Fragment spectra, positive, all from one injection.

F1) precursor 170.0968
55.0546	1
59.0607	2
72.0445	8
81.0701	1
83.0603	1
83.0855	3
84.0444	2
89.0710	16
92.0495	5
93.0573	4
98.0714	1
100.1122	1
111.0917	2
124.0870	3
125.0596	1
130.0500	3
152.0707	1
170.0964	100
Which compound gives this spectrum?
The ion is C12H12N+. Observed at 594 s.

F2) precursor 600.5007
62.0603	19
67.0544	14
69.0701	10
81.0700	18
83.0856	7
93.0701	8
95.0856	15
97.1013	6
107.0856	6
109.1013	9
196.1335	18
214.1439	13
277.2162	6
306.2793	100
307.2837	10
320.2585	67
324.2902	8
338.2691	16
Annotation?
Fragments with one fitting formula: 109.1013 C8H13+, 107.0856 C8H11+, 97.1013 C7H13+, 95.0856 C7H11+, 93.0701 C7H9+, 83.0856 C6H11+, 81.0700 C6H9+, 69.0701 C5H9+, 67.0544 C5H7+, 62.0603 C2H8NO+. Candidate ion formulas, none certain: C38H66NO4+ 0.41. Observed at 595 s.

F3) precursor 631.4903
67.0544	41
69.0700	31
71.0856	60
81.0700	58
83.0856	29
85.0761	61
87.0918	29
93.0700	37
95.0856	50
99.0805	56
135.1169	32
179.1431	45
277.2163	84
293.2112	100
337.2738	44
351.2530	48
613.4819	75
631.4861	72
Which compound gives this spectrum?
Fragments with one fitting formula: 135.1169 C10H15+, 99.0805 C6H11O+, 95.0856 C7H11+, 93.0700 C7H9+, 87.0918 C4H11N2+, 85.0761 C4H9N2+, 83.0856 C6H11+, 81.0700 C6H9+, 71.0856 C5H11+, 69.0700 C5H9+, 67.0544 C5H7+. Candidate ion formulas, none certain: C37H68NaO6+ 0.18; C35H63N6O4+ 0.08. Observed at 596 s.

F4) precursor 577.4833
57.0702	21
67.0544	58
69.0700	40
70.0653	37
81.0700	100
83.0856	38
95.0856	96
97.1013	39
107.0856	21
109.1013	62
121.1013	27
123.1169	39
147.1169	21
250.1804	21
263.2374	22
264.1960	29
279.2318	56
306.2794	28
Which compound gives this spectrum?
Fragments with one fitting formula: 147.1169 C11H15+, 123.1169 C9H15+, 121.1013 C9H13+, 109.1013 C8H13+, 107.0856 C8H11+, 97.1013 C7H13+, 95.0856 C7H11+, 83.0856 C6H11+, 81.0700 C6H9+, 70.0653 C4H8N+, 69.0700 C5H9+, 67.0544 C5H7+, 57.0702 C4H9+. Observed at 599 s.

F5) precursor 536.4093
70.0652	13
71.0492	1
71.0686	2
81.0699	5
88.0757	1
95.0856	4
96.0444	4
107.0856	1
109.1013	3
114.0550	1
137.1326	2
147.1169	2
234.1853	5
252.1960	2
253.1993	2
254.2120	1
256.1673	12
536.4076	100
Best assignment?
Likely formula C33H55NO3 ([M+Na]+, ion C33H55NNaO3+). Observed at 599 s.
Annotated peaks: 70.0652 C4H8N+; 71.0492 C4H7O+; 81.0699 C6H9+; 88.0757 C4H10NO+; 95.0856 C7H11+; 96.0444 C5H6NO+; 107.0856 C8H11+; 109.1013 C8H13+; 114.0550 C5H8NO2+; 137.1326 C10H17+; 147.1169 C11H15+; 234.1853 C15H24NO+; 252.1960 C15H26NO2+; 254.2120 C15H28NO2+; 256.1673 C15H23NNaO+; 536.4076 precursor

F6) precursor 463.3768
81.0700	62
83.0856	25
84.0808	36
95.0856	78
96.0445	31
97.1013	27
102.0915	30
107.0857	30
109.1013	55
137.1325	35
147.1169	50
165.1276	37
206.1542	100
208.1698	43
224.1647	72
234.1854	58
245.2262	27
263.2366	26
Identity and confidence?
Fragments with one fitting formula: 165.1276 C11H17O+, 147.1169 C11H15+, 137.1325 C10H17+, 109.1013 C8H13+, 107.0857 C8H11+, 102.0915 C5H12NO+, 97.1013 C7H13+, 96.0445 C5H6NO+, 95.0856 C7H11+, 84.0808 C5H10N+, 83.0856 C6H11+, 81.0700 C6H9+. Observed at 599 s.

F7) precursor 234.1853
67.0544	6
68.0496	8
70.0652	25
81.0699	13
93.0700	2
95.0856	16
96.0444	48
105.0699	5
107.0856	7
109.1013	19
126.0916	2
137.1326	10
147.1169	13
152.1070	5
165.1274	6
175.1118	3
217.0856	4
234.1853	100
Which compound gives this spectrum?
Likely formula C15H23NO ([M+H]+, ion C15H24NO+). Observed at 600 s.
Annotated peaks: 67.0544 C5H7+; 68.0496 C4H6N+; 70.0652 C4H8N+; 81.0699 C6H9+; 93.0700 C7H9+; 95.0856 C7H11+; 96.0444 C5H6NO+; 105.0699 C8H9+; 107.0856 C8H11+; 109.1013 C8H13+; 126.0916 C7H12NO+; 137.1326 C10H17+ loss of C5H7NO; 147.1169 C11H15+ loss of C4H9NO; 152.1070 C9H14NO+ loss of C6H10; 165.1274 C11H17O+ loss of C4H7N; 175.1118 C12H15O+ loss of C3H9N; 234.1853 precursor

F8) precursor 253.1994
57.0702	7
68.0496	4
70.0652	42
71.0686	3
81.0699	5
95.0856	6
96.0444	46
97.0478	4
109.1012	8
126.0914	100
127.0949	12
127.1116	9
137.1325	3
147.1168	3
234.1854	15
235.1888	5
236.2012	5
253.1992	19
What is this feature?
The ion is C15H26NO2+. The selected precursor is its M+1 isotope peak. Observed at 601 s.

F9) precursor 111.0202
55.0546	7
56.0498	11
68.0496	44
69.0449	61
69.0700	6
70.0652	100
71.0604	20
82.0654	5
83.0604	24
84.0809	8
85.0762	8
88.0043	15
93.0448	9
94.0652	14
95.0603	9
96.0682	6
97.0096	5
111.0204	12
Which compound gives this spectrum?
Not annotated. Observed at 602 s.

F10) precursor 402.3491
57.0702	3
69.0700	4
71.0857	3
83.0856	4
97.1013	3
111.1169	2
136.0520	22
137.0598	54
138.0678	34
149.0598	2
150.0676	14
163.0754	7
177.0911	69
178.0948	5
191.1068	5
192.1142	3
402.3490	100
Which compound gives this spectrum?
Fragments with one fitting formula: 137.0598 C8H9O2+, 83.0856 C6H11+, 69.0700 C5H9+. Observed at 602 s.

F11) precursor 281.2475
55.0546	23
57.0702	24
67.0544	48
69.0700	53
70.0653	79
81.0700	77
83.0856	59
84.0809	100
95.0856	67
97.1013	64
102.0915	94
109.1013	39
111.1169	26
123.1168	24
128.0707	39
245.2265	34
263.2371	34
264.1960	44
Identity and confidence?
Precursor loses H2O to 263.2371, 2 H2O to 245.2265. Fragments with one fitting formula: 123.1168 C9H15+, 111.1169 C8H15+, 109.1013 C8H13+, 97.1013 C7H13+, 95.0856 C7H11+, 83.0856 C6H11+, 81.0700 C6H9+, 70.0653 C4H8N+, 69.0700 C5H9+, 67.0544 C5H7+, 57.0702 C4H9+, 55.0546 C4H7+. Observed at 603 s.

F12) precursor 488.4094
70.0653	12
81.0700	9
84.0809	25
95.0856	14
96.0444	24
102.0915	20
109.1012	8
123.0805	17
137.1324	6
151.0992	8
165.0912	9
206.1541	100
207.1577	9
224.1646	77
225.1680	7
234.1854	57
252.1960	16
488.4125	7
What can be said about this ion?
Best ion formula, uncertain: C31H54NO3+. The call may need more than this one scan. Observed at 603 s.
Possible structures for C31H53NO3 [M+H]+ (probability): CC(=O)NC1Cc2c(C)c(O)c(C)c(C)c2OC1(C)CCCC(C)CCCC(C)CCCC(C)C (in silico): 7%; CC(=O)Oc1c(C)c(C)c2c(c1C)CC(N)C(C)(CCCC(C)CCCC(C)CCCC(C)C)O2: 4%; none of these: 89%
Annotated peaks: 70.0653 C4H8N+; 81.0700 C6H9+; 84.0809 C5H10N+; 95.0856 C7H11+; 96.0444 C5H6NO+; 102.0915 C5H12NO+; 109.1012 C8H13+; 123.0805 C8H11O+; 137.1324 C10H17+; 165.0912 C10H13O2+; 206.1541 C13H20NO+; 224.1646 C13H22NO2+; 234.1854 C15H24NO+; 252.1960 C15H26NO2+; 488.4125 precursor

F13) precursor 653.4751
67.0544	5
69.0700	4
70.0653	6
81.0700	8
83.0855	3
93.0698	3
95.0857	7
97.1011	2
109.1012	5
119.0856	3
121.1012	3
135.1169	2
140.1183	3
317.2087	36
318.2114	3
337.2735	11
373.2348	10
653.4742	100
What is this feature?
Fragments with one fitting formula: 140.1183 C7H14N3+, 135.1169 C10H15+, 121.1012 C9H13+, 119.0856 C9H11+, 109.1012 C8H13+, 97.1011 C7H13+, 95.0857 C7H11+, 93.0698 C7H9+, 83.0855 C6H11+, 81.0700 C6H9+, 70.0653 C4H8N+, 69.0700 C5H9+, 67.0544 C5H7+. Observed at 604 s.

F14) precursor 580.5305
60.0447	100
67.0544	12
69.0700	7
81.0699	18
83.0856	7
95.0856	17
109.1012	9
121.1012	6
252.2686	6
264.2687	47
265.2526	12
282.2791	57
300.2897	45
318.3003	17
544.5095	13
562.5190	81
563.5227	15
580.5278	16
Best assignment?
Tentatively the lipid Cer 36:2;O3 (C36H69NO4, [M+H]+). Observed at 604 s.
Annotated peaks: 60.0447 C2H6NO+; 67.0544 C5H7+; 69.0700 C5H9+; 81.0699 C6H9+; 83.0856 C6H11+; 95.0856 C7H11+; 109.1012 C8H13+; 121.1012 C9H13+; 252.2686 C17H34N+; 264.2687 C18H34N+; 265.2526 C18H33O+; 282.2791 C18H36NO+; 300.2897 C18H38NO2+; 318.3003 C18H40NO3+; 544.5095 C36H66NO2+ loss of 2 H2O; 562.5190 C36H68NO3+ loss of H2O; 580.5278 precursor

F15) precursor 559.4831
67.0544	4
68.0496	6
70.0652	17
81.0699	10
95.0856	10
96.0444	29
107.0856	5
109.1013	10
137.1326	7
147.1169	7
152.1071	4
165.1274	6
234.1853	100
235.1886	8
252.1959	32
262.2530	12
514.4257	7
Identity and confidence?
Candidate ion formulas, none certain: C35H63N2O3+ 0.70. Top candidate: [M+H]+ of C35H62N2O3. Assuming C35H63N2O3+: main product ions: 514.4257 C33H56NO3+, 262.2530 C18H32N+, 252.1959 C15H26NO2+, 234.1853 C15H24NO+, 165.1274 C11H17O+, 147.1169 C11H15+, 137.1326 C10H17+, 109.1013 C8H13+, 107.0856 C8H11+, 96.0444 C5H6NO+, 95.0856 C7H11+, 81.0699 C6H9+, 70.0652 C4H8N+, 68.0496 C4H6N+, 67.0544 C5H7+. Observed at 605 s.

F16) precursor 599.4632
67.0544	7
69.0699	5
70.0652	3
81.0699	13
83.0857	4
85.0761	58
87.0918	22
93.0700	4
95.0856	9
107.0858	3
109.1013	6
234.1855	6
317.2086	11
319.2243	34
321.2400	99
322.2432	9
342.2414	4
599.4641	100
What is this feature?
Best ion formula, uncertain: C36H64NaO5+. Observed at 605 s.
Annotated peaks: 67.0544 C5H7+; 69.0699 C5H9+; 81.0699 C6H9+; 95.0856 C7H11+; 109.1013 C8H13+; 317.2086 C18H30NaO3+; 319.2243 C18H32NaO3+; 321.2400 C18H34NaO3+; 599.4641 precursor

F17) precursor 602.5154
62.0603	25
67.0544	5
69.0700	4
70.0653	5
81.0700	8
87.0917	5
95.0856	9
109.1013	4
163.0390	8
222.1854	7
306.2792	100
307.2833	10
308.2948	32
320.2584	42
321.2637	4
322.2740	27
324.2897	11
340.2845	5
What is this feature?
Best ion formula, uncertain: C38H68NO4+. A better scan would help confirm this. Observed at 606 s.
Annotated peaks: 62.0603 C2H8NO+; 67.0544 C5H7+; 69.0700 C5H9+; 70.0653 C4H8N+; 81.0700 C6H9+; 95.0856 C7H11+; 109.1013 C8H13+; 163.0390 C9H7O3+; 222.1854 C14H24NO+; 306.2792 C20H36NO+; 308.2948 C20H38NO+; 320.2584 C20H34NO2+; 322.2740 C20H36NO2+; 324.2897 C20H38NO2+; 340.2845 C20H38NO3+

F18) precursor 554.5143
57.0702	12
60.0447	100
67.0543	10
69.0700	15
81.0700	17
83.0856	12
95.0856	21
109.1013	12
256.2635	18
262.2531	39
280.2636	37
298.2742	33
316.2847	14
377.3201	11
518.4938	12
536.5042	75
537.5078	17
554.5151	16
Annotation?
Tentatively the lipid Cer 34:1;O3 (C34H67NO4, [M+H]+). Observed at 607 s.
Annotated peaks: 57.0702 C4H9+; 60.0447 C2H6NO+; 67.0543 C5H7+; 69.0700 C5H9+; 81.0700 C6H9+; 83.0856 C6H11+; 95.0856 C7H11+; 109.1013 C8H13+; 256.2635 C16H34NO+; 262.2531 C18H32N+; 280.2636 C18H34NO+; 298.2742 C18H36NO2+; 316.2847 C18H38NO3+; 518.4938 C34H64NO2+ loss of 2 H2O; 536.5042 C34H66NO3+ loss of H2O; 554.5151 precursor

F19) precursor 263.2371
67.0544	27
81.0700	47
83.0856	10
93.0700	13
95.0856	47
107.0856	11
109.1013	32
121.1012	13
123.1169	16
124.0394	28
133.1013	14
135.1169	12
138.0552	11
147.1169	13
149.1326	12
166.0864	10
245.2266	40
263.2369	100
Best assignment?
Precursor loses H2O to 245.2266. Fragments with one fitting formula: 149.1326 C11H17+, 147.1169 C11H15+, 135.1169 C10H15+, 133.1013 C10H13+, 123.1169 C9H15+, 121.1012 C9H13+, 109.1013 C8H13+, 107.0856 C8H11+, 95.0856 C7H11+, 93.0700 C7H9+, 83.0856 C6H11+, 81.0700 C6H9+, 67.0544 C5H7+. Observed at 608 s.

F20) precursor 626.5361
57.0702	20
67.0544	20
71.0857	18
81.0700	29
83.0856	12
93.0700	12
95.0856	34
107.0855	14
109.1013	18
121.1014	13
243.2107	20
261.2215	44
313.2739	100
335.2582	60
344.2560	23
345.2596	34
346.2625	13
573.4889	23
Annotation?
Best ion formula, uncertain: C37H72NO6+. Observed at 609 s.
Annotated peaks: 57.0702 C4H9+; 67.0544 C5H7+; 71.0857 C5H11+; 81.0700 C6H9+; 83.0856 C6H11+; 93.0700 C7H9+; 95.0856 C7H11+; 107.0855 C8H11+; 109.1013 C8H13+; 121.1014 C9H13+; 243.2107 C18H27+; 261.2215 C18H29O+; 313.2739 C19H37O3+; 335.2582 C21H35O3+; 573.4889 C37H65O4+ loss of 2 H2O + NH3

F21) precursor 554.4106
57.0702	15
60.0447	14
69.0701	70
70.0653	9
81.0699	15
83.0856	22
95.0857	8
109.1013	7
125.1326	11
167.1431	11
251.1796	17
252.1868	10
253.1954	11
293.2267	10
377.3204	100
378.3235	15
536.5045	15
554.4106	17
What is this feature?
Fragments with one fitting formula: 167.1431 C11H19O+, 125.1326 C9H17+, 109.1013 C8H13+, 95.0857 C7H11+, 83.0856 C6H11+, 81.0699 C6H9+, 70.0653 C4H8N+, 69.0701 C5H9+, 60.0447 C2H6NO+, 57.0702 C4H9+. Candidate ion formulas, none certain: C37H52N3O+ 0.36. Observed at 611 s.

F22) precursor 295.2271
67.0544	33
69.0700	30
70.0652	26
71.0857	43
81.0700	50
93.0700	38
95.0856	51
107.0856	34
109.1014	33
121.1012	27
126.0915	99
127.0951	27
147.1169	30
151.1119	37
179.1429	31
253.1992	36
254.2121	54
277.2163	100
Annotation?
Precursor loses H2O to 277.2163. Fragments with one fitting formula: 151.1119 C10H15O+, 147.1169 C11H15+, 121.1012 C9H13+, 109.1014 C8H13+, 107.0856 C8H11+, 95.0856 C7H11+, 93.0700 C7H9+, 81.0700 C6H9+, 71.0857 C5H11+, 70.0652 C4H8N+, 69.0700 C5H9+, 67.0544 C5H7+. Observed at 611 s.

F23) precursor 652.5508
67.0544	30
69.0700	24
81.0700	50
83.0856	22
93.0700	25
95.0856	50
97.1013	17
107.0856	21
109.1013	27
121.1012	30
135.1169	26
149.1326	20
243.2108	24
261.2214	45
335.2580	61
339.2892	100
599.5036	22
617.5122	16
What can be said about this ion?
Best ion formula, uncertain: C39H74NO6+. Observed at 611 s.
Annotated peaks: 67.0544 C5H7+; 69.0700 C5H9+; 81.0700 C6H9+; 83.0856 C6H11+; 93.0700 C7H9+; 95.0856 C7H11+; 97.1013 C7H13+; 107.0856 C8H11+; 109.1013 C8H13+; 121.1012 C9H13+; 135.1169 C10H15+; 149.1326 C11H17+; 243.2108 C18H27+; 261.2214 C18H29O+; 335.2580 C21H35O3+; 339.2892 C21H39O3+; 599.5036 C39H67O4+ loss of 2 H2O + NH3

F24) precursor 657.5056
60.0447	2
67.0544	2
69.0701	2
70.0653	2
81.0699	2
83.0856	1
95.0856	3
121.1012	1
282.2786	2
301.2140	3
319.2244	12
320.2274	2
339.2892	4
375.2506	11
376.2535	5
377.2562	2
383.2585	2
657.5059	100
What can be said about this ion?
Fragments with one fitting formula: 121.1012 C9H13+, 95.0856 C7H11+, 83.0856 C6H11+, 81.0699 C6H9+, 70.0653 C4H8N+, 69.0701 C5H9+, 67.0544 C5H7+, 60.0447 C2H6NO+. Observed at 612 s.

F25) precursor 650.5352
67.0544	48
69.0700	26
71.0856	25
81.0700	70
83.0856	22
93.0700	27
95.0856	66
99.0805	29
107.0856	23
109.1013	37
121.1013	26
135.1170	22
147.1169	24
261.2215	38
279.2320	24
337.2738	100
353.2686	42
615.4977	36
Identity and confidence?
Best ion formula, uncertain: C39H72NO6+. Observed at 613 s.
Annotated peaks: 67.0544 C5H7+; 69.0700 C5H9+; 71.0856 C5H11+; 81.0700 C6H9+; 83.0856 C6H11+; 93.0700 C7H9+; 95.0856 C7H11+; 99.0805 C6H11O+; 107.0856 C8H11+; 109.1013 C8H13+; 121.1013 C9H13+; 135.1170 C10H15+; 147.1169 C11H15+; 261.2215 C18H29O+; 279.2320 C18H31O2+; 337.2738 C21H37O3+; 353.2686 C21H37O4+; 615.4977 C39H67O5+ loss of H2O + NH3

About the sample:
Study organism: Alternaria
Instrument: Q Exactive
Time: 3 weeks
Material: fungal culture extract
Extract: ethyl acetate
Method: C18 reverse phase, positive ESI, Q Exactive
Project: Chemical and Genetic Fungal Diversity
Keywords: LCMS, ALTERNARIA
